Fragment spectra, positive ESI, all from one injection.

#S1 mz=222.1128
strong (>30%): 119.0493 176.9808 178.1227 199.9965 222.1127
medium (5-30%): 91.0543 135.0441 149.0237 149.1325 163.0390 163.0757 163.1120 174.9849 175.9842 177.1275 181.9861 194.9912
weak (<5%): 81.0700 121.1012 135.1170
Ion formula probably C12H16NO3+. This scan alone may not settle the call. RT 442 s.

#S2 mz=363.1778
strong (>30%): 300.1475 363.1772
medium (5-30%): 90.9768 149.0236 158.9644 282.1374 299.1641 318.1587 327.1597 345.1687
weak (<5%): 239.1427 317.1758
Ion formula probably C20H27O6+. This scan alone may not settle the call. Some main peaks are unassigned, so the spectrum may be mixed. RT 445 s.

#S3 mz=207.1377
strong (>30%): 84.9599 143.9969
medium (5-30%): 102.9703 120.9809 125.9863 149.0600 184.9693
Ion formula C13H19O2+; adduct and structure open. This scan alone may not settle the call. Some main peaks are unassigned, so the spectrum may be mixed. RT 441 s.

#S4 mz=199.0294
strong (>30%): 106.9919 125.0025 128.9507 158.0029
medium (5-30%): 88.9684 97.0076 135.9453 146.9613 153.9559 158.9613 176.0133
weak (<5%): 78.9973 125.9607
Reads as inorganic or metal-containing ion. This scan alone may not settle the call. RT 447 s.

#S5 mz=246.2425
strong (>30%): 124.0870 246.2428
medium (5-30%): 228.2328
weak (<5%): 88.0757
Ion formula C14H32NO2+; adduct and structure open. RT 442 s.

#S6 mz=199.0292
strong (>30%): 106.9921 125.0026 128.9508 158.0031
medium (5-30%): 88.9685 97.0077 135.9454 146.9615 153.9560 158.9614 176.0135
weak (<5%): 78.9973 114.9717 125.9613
Reads as inorganic or metal-containing ion. This scan alone may not settle the call. RT 441 s.

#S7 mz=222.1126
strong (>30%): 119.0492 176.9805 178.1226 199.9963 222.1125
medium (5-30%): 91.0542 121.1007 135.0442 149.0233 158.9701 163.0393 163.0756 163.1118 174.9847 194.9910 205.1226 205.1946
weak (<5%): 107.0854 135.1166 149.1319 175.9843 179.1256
Ion formula probably C12H16NO3+. This scan alone may not settle the call. RT 447 s.

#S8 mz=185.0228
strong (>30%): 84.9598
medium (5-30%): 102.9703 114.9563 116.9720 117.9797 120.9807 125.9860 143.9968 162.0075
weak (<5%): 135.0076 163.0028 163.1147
Probably not a sample metabolite as such: calcium adduct ion, CaC5H9N2O3+. RT 448 s.

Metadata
Source given for the study: environmental samples
Acquired on: Q Exactive
Preparation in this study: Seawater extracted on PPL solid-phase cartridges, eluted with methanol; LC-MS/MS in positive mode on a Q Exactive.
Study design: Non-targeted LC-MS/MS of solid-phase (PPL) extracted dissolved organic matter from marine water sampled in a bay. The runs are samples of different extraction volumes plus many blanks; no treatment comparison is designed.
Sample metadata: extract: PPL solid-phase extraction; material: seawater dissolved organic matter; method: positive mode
Title: Marine DOM Hawaii K-Bay Survey
